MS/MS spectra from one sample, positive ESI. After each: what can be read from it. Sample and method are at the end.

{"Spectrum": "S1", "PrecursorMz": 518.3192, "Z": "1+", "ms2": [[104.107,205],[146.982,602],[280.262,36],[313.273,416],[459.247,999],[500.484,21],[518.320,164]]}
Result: Tentatively the lipid LPC 16:0 (C24H50NO7P, [M+Na]+). It comes off at 446 s.
Peak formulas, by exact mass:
518.320 = C24H50NNaO7P+ precursor
459.247 = C21H41NaO7P+ loss of C3H9N
313.273 = C19H37O3+
146.982 = C2H5NaO4P+
104.107 = C5H14NO+

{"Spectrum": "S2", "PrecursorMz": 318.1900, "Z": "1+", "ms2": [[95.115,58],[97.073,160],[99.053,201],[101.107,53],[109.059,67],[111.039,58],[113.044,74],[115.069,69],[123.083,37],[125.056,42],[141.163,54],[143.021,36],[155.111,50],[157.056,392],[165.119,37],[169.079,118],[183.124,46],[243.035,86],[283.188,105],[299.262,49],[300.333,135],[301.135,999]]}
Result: The ion is C15H28NO6+. A better scan would help confirm this. Much of the strong signal is not assigned to this ion. It comes off at 431 s.

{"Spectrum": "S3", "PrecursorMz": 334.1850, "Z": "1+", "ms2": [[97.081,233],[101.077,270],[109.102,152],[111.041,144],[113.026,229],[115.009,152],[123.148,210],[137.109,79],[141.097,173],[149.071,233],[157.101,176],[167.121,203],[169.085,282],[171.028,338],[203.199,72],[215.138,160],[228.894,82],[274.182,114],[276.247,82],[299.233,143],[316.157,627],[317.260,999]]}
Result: The ion is C15H28NO7+. A better scan would help confirm this. It comes off at 418 s.

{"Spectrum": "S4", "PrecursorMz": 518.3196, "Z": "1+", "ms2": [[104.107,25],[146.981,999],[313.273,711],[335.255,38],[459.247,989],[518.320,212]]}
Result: Tentatively the lipid LPC 16:0 (C24H50NO7P, [M+Na]+). It comes off at 436 s.
Peak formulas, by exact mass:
518.320 = C24H50NNaO7P+ precursor
459.247 = C21H41NaO7P+ loss of C3H9N
313.273 = C19H37O3+
146.981 = C2H5NaO4P+

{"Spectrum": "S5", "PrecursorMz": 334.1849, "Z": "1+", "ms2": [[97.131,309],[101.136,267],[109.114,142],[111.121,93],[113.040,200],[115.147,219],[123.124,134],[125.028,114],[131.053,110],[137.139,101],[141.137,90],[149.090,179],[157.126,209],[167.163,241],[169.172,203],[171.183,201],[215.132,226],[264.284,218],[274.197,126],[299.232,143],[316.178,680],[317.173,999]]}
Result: The ion is C15H28NO7+. A better scan would help confirm this. It comes off at 441 s.

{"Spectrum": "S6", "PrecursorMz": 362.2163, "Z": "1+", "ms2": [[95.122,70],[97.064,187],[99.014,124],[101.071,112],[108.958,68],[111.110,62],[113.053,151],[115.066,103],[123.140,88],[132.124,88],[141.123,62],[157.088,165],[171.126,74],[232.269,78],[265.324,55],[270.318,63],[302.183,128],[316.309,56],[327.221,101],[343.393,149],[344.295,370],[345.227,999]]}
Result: The ion is C17H32NO7+. A better scan would help confirm this. Much of the strong signal is not assigned to this ion. It comes off at 419 s.

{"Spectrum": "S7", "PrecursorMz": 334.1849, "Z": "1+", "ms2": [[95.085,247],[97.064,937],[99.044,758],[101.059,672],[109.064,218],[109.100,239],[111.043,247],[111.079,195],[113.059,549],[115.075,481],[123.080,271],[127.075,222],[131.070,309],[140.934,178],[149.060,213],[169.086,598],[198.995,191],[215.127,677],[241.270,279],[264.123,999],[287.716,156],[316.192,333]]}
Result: The ion is C15H28NO7+. A better scan would help confirm this. It comes off at 441 s.
Peak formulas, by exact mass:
264.123 = C14H18NO4+ loss of CH10O3
215.127 = C11H19O4+
169.086 = C9H13O3+
149.060 = C9H9O2+
131.070 = C6H11O3+
127.075 = C7H11O2+
123.080 = C8H11O+
115.075 = C6H11O2+
113.059 = C6H9O2+
111.043 = C6H7O2+
109.100 = C8H13+
109.064 = C7H9O+
101.059 = C5H9O2+
99.044 = C5H7O2+
97.064 = C6H9O+
95.085 = C7H11+

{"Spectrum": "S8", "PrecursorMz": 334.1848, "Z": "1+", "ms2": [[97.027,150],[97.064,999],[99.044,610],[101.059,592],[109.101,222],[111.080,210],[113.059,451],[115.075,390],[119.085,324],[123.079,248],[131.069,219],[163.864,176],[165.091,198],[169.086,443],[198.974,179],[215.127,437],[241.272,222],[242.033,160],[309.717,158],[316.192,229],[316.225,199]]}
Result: C15H28NO7+; most likely C15H24O7 as [M+NH4]+. No structure assigned. A better scan would help confirm this. It comes off at 430 s.
Peak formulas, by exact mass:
215.127 = C11H19O4+
169.086 = C9H13O3+
165.091 = C10H13O2+
131.069 = C6H11O3+
123.079 = C8H11O+
119.085 = C9H11+
115.075 = C6H11O2+
113.059 = C6H9O2+
111.080 = C7H11O+
109.101 = C8H13+
101.059 = C5H9O2+
99.044 = C5H7O2+
97.064 = C6H9O+

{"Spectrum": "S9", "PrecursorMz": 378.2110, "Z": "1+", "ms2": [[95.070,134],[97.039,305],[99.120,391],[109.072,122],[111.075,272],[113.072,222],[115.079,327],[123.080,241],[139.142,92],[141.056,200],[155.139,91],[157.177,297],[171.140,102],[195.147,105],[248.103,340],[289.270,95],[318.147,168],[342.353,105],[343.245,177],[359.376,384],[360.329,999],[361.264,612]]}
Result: Tentative composition C17H32NO8+. A better scan would help confirm this. Much of the strong signal is not assigned to this ion. It comes off at 416 s.

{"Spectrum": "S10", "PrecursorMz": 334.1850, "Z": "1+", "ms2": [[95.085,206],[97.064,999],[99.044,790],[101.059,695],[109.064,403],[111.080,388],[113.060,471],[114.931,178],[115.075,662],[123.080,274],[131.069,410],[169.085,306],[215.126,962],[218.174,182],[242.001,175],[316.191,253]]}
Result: C15H28NO7+; most likely C15H24O7 as [M+NH4]+. No structure assigned. A better scan would help confirm this. It comes off at 417 s.
Peak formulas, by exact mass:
218.174 = C11H24NO3+
215.126 = C11H19O4+
169.085 = C9H13O3+
131.069 = C6H11O3+
123.080 = C8H11O+
115.075 = C6H11O2+
113.060 = C6H9O2+
111.080 = C7H11O+
109.064 = C7H9O+
101.059 = C5H9O2+
99.044 = C5H7O2+
97.064 = C6H9O+
95.085 = C7H11+

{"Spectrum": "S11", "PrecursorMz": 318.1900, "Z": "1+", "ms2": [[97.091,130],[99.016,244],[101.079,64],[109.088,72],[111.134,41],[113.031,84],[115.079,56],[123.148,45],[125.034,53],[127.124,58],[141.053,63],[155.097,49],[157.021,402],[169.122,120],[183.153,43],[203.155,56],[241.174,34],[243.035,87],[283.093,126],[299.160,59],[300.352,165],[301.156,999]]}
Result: The ion is C15H28NO6+. A better scan would help confirm this. Much of the strong signal is not assigned to this ion. It comes off at 444 s.

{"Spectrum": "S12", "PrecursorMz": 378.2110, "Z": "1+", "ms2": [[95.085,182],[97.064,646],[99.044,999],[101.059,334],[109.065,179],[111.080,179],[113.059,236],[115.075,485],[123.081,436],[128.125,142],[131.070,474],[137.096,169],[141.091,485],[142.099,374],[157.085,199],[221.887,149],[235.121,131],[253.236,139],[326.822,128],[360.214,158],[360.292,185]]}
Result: Tentative composition C17H32NO8+. A better scan would help confirm this. It comes off at 415 s.
Peak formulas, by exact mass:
157.085 = C8H13O3+
141.091 = C8H13O2+
137.096 = C9H13O+
131.070 = C6H11O3+
123.081 = C8H11O+
115.075 = C6H11O2+
113.059 = C6H9O2+
111.080 = C7H11O+
109.065 = C7H9O+
101.059 = C5H9O2+
99.044 = C5H7O2+
97.064 = C6H9O+
95.085 = C7H11+

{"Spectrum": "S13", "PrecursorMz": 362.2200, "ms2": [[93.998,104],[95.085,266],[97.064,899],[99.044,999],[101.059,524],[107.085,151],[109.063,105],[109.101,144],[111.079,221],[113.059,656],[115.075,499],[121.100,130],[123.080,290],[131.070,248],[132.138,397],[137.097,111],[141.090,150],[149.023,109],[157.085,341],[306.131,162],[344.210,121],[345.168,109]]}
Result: Precursor loses H2O to 344.210. Small ions: 157.085 C8H13O3+, 132.138 C7H18NO+, 131.070 C6H11O3+, 123.080 C8H11O+, 115.075 C6H11O2+, 113.059 C6H9O2+, 109.101 C8H13+, 107.085 C8H11+, 101.059 C5H9O2+, 99.044 C5H7O2+, 97.064 C6H9O+, 95.085 C7H11+. Formula: undetermined. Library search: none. It comes off at 442 s.

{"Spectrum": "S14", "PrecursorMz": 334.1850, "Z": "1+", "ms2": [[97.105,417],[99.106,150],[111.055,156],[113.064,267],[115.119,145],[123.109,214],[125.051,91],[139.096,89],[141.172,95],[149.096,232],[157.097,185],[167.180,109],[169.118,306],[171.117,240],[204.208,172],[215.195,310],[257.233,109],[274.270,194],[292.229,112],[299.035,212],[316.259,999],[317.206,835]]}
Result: The ion is C15H28NO7+. A better scan would help confirm this. Much of the strong signal is not assigned to this ion. It comes off at 411 s.

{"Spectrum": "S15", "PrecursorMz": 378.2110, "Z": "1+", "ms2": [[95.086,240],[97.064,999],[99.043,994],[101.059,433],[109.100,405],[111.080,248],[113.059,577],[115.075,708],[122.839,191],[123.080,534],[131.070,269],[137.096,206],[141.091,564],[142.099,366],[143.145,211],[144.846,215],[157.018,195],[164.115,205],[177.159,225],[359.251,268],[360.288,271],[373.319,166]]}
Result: Tentative composition C17H32NO8+. The call may need more than this one scan. It comes off at 446 s.
Peak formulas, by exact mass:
141.091 = C8H13O2+
137.096 = C9H13O+
131.070 = C6H11O3+
123.080 = C8H11O+
115.075 = C6H11O2+
113.059 = C6H9O2+
111.080 = C7H11O+
109.100 = C8H13+
101.059 = C5H9O2+
99.043 = C5H7O2+
97.064 = C6H9O+
95.086 = C7H11+

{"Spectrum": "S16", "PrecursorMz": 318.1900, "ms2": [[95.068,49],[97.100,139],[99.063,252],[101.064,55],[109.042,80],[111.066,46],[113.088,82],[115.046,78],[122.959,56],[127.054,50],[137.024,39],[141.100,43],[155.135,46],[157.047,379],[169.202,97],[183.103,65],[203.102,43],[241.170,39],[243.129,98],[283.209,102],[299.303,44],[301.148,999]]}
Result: The ion is C15H28NO6+. A better scan would help confirm this. Much of the strong signal is not assigned to this ion. It comes off at 421 s.

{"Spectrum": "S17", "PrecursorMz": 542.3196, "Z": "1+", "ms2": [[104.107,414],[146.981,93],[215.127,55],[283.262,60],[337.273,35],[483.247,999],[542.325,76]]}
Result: C26H50NNaO7P+; most likely C26H50NO7P as [M+Na]+. No structure assigned. Class: Glycerophospholipids. It comes off at 423 s.
Peak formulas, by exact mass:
542.325 = C26H50NNaO7P+ precursor
483.247 = C23H41NaO7P+ loss of C3H9N
283.262 = C18H35O2+
215.127 = C11H19O4+
146.981 = C2H5NaO4P+
104.107 = C5H14NO+

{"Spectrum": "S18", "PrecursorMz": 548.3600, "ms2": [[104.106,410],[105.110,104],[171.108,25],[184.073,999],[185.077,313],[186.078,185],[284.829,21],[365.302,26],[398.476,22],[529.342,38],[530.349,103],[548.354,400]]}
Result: Tentatively the lipid LPC 20:3 (C28H52NO7P, [M+H]+). The selected precursor is its M+2 isotope peak. It comes off at 439 s.

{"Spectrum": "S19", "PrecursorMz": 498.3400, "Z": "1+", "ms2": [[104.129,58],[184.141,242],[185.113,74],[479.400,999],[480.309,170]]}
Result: Tentative composition C27H48NO7+. A better scan would help confirm this. Much of the strong signal is not assigned to this ion. It comes off at 452 s.

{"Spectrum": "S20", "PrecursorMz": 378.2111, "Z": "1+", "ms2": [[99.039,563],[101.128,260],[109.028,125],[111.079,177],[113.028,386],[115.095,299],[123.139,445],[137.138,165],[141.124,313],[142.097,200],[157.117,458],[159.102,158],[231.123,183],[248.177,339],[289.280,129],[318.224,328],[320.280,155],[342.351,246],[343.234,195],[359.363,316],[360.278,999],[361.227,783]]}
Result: Tentative composition C17H32NO8+. A better scan would help confirm this. Much of the strong signal is not assigned to this ion. It comes off at 426 s.

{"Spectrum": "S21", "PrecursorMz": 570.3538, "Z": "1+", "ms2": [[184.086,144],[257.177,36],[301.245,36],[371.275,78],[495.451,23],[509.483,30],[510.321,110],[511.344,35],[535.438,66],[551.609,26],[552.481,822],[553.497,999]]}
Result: The ion is C30H53NO7P+. A better scan would help confirm this. Much of the strong signal is not assigned to this ion. It comes off at 443 s.

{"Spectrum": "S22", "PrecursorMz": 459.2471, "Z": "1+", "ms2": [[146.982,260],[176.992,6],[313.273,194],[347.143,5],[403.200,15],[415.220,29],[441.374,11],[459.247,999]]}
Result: Tentatively C=COP(=O)(O)OCC(O)COC(=O)CCCCCCCCCCCCCCC or a related isomer (C21H41O7P, [M+Na]+). Class: Glycerophospholipids. It comes off at 463 s.
Peak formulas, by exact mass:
459.247 = C21H41NaO7P+ precursor
415.220 = C19H37NaO6P+ loss of C2H4O
313.273 = C19H37O3+
146.982 = C2H5NaO4P+
Structure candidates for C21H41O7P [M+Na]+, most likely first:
C=COP(=O)(O)OCC(O)COC(=O)CCCCCCCCCCCCCCC, p=0.25
CCCCCCCCCCCCCCCC(=O)OCC(O)COP1(=O)OCCO1 (in silico), p=0.10
other, p=0.65

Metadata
Organism: Homo sapiens
Mass spectrometer: LTQ Velos ETD
This injection: material: blood plasma; clinical group: reference population, no known metabolic disease; method: LC-MS/MS lipidomics positive mode
Dataset: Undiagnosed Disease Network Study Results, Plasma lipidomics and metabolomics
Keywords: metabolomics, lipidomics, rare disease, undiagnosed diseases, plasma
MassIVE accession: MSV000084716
